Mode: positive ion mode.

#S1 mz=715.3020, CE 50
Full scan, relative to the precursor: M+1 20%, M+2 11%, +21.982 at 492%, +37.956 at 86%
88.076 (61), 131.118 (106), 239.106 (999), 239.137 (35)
Low-mass fragments fit 131.118 C6H15N2O+, 88.076 C4H10NO+. Formula: undetermined. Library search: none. tR 576 s.

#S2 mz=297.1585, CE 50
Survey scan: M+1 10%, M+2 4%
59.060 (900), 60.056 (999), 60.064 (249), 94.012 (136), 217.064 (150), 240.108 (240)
Best ion formula, uncertain: C18H21N2O2+. This scan alone may not settle the call. tR 576 s.

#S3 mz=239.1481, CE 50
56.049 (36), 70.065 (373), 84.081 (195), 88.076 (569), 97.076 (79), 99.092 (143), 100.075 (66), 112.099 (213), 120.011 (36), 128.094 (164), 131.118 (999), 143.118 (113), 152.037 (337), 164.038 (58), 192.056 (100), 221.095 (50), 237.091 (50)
Low-mass fragments fit 143.118 C7H15N2O+, 131.118 C6H15N2O+, 100.075 C5H10NO+, 99.092 C5H11N2+, 97.076 C5H9N2+, 88.076 C4H10NO+, 84.081 C5H10N+, 70.065 C4H8N+. Formula: undetermined. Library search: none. The spectrum may be mixed. tR 576 s.

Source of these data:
Organism: Homo sapiens (uninfected)
Instrument: Thermo Orbitrap Exploris 240
This injection: treatment: vehicle (DMSO); material: red blood cells; time: 12 h; health: uninfected; chromatography: HILIC; Atlantis Premier BEH Z-HILIC (100 x 2.1mm, 1.7um)
Title: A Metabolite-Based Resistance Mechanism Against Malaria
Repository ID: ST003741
